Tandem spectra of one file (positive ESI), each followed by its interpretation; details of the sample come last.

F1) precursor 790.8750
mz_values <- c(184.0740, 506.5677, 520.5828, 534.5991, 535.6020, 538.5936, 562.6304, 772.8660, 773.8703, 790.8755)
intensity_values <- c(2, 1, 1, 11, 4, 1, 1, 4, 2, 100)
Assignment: [M+H]+ of C54H111NO; a weak lead is N,N-dioctadecyloctadecan-1-amine oxide, CCCCCCCCCCCCCCCCCC[N+]([O-])(CCCCCCCCCCCCCCCCCC)CCCCCCCCCCCCCCCCCC or something close to it. Confidence 0.60. Elutes at 4379 s.
Chance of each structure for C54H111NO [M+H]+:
- N,N-dioctadecyloctadecan-1-amine oxide, CCCCCCCCCCCCCCCCCC[N+]([O-])(CCCCCCCCCCCCCCCCCC)CCCCCCCCCCCCCCCCCC 60%
- something else 40%
Annotated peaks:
- 506.5677: C35H72N+
- 520.5828: C36H74N+
- 534.5991: C37H76N+
- 538.5936: C36H76NO+
- 562.6304: C39H80N+
- 772.8660: C54H110N+ (H2O lost)
- 790.8755: C54H112NO+ precursor

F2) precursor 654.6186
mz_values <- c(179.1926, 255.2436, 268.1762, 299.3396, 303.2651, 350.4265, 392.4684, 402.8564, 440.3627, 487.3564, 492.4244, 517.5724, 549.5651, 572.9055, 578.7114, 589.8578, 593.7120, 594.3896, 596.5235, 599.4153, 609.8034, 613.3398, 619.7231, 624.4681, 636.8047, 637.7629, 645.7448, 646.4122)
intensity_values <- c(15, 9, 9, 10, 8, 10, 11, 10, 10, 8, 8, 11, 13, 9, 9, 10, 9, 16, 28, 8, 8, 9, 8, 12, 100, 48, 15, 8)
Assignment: Best ion formula, uncertain: C44H80NO2+. A better scan would help confirm this. Elutes at 4384 s.

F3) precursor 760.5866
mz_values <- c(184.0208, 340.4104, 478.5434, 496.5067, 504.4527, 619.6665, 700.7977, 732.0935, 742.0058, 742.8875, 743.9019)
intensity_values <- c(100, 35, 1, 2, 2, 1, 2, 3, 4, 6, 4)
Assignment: Best ion formula, uncertain: C42H83NO8P+. Elutes at 4387 s.

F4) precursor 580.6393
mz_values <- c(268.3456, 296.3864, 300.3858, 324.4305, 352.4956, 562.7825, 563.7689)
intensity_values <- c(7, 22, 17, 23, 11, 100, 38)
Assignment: The ion is C39H82NO+. A better scan would help confirm this. Elutes at 4390 s.

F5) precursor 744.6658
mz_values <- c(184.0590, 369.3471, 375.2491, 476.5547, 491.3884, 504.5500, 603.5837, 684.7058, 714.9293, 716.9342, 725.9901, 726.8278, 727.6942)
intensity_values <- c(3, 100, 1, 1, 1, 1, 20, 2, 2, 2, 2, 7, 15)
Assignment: Best ion formula, uncertain: C51H86NO2+. A better scan would help confirm this. Some main peaks are unassigned, so the spectrum may be mixed. Elutes at 4391 s.

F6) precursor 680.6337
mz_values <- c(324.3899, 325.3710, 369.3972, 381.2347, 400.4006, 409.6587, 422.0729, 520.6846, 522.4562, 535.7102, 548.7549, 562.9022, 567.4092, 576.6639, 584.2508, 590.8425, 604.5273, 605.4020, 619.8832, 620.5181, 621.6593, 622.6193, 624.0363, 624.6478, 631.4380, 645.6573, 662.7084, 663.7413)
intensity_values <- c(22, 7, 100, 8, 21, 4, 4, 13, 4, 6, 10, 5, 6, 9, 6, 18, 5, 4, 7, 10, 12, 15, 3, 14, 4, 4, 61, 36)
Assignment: Best ion formula, uncertain: C46H82NO2+. A better scan would help confirm this. Elutes at 4393 s.

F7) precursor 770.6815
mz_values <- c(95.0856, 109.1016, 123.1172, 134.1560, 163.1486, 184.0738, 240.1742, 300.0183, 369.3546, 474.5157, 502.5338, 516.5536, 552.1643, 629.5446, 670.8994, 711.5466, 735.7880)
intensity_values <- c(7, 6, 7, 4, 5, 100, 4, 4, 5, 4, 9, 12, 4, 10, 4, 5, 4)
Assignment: Small ions: 163.1486 C12H19+, 123.1172 C9H15+, 109.1016 C8H13+, 95.0856 C7H11+. Elutes at 4396 s.

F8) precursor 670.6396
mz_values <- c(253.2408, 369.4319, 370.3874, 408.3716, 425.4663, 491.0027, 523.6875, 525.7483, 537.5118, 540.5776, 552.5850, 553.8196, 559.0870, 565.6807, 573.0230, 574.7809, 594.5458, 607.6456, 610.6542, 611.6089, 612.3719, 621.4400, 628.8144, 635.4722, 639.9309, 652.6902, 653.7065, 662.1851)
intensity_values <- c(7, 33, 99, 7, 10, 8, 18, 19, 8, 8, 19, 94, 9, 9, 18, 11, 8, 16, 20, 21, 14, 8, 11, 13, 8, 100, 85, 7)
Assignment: Likely inorganic or metal-containing ion. Confidence 0.65. Elutes at 4403 s.

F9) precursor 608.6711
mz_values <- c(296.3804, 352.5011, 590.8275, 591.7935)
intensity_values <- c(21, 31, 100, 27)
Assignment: Best ion formula, uncertain: C41H86NO+. A better scan would help confirm this. Elutes at 4404 s.

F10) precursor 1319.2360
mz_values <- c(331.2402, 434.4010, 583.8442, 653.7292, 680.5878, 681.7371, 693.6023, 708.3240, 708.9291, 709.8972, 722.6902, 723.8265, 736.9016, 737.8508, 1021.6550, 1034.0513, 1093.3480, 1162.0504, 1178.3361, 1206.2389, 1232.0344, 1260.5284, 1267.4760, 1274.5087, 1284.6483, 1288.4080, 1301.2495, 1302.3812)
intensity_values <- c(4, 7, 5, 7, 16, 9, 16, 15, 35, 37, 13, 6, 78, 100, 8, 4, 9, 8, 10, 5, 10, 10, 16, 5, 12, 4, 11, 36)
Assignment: The ion is C90H160NO4+. This ion alone may not settle the call. Some main peaks are unassigned, so the spectrum may be mixed. Elutes at 4405 s.

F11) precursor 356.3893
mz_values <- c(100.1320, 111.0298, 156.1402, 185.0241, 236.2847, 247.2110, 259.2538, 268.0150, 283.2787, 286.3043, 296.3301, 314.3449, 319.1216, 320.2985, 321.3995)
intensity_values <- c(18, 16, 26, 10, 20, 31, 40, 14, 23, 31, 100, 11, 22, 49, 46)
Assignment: Best ion formula, uncertain: C23H50NO+. Some main peaks are unassigned, so the spectrum may be mixed. Elutes at 4407 s.

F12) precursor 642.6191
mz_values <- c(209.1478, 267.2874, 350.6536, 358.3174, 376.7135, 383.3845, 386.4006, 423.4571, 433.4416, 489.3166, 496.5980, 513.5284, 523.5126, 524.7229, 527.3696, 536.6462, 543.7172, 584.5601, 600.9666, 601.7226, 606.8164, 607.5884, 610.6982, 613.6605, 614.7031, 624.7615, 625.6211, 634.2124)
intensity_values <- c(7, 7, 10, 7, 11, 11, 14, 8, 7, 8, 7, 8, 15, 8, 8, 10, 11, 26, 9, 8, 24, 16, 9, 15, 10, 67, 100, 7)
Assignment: Best ion formula, uncertain: C43H80NO2+. Elutes at 4408 s.

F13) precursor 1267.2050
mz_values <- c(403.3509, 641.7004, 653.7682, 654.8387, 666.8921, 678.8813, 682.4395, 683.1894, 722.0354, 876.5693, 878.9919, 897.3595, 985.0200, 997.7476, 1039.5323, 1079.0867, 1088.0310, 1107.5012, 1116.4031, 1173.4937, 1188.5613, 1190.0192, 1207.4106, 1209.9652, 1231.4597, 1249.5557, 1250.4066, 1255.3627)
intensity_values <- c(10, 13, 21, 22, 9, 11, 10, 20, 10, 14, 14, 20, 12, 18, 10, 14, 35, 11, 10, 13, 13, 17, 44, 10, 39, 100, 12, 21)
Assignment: Best ion formula, uncertain: C86H156NO4+. This ion alone may not settle the call. Some main peaks are unassigned, so the spectrum may be mixed. Elutes at 4410 s.

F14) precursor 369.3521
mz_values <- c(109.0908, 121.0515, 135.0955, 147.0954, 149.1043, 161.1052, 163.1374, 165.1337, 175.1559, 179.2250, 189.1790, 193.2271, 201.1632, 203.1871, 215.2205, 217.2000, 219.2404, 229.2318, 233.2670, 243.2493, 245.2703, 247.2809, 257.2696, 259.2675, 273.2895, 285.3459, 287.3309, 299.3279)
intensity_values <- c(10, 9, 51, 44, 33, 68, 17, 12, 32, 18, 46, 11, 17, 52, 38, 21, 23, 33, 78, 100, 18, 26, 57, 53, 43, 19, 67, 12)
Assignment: The ion is C27H45+. A better scan would help confirm this. Some main peaks are unassigned, so the spectrum may be mixed. Elutes at 4416 s.

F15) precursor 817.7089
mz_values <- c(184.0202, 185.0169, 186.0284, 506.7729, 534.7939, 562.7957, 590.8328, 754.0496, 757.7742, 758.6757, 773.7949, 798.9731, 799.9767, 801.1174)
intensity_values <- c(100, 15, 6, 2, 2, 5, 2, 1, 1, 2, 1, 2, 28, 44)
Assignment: Best ion formula, uncertain: C47H96N2O6P+. What was isolated is the M+2 isotope of that ion. Elutes at 4421 s.

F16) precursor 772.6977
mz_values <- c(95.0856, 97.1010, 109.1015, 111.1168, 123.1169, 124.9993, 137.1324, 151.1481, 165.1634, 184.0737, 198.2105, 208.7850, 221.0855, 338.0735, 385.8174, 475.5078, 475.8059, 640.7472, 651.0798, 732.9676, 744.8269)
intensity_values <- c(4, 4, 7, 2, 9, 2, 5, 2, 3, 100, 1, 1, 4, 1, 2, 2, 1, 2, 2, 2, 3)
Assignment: Small ions: 123.1169 C9H15+, 109.1015 C8H13+. Elutes at 4423 s.

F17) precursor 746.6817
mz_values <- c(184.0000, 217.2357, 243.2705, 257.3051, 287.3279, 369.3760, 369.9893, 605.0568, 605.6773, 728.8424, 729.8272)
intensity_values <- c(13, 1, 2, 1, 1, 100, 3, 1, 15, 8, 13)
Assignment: Best ion formula, uncertain: C51H88NO2+. A better scan would help confirm this. Elutes at 4425 s.

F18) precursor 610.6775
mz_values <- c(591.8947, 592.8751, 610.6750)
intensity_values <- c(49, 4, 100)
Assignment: Likely inorganic or metal-containing ion. A better scan would help confirm this. Confidence 0.78. Elutes at 4426 s.

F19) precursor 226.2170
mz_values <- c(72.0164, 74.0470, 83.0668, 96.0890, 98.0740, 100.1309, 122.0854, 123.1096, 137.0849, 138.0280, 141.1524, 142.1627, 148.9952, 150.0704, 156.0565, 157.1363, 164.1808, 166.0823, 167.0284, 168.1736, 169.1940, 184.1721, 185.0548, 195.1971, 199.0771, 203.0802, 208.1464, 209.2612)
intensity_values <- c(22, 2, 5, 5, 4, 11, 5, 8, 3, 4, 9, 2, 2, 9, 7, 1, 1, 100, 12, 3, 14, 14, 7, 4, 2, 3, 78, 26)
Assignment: Best ion formula, uncertain: C14H28NO+. A better scan would help confirm this. Some main peaks are unassigned, so the spectrum may be mixed. Elutes at 4428 s.

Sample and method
Organism or sample type: Homo sapiens
Instrument: LTQ Orbitrap Velos
Material: primary lung fibroblasts
Time: 24 h
Method: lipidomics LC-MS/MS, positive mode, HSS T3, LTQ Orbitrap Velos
Treatment: mock infection (no virus)
Project: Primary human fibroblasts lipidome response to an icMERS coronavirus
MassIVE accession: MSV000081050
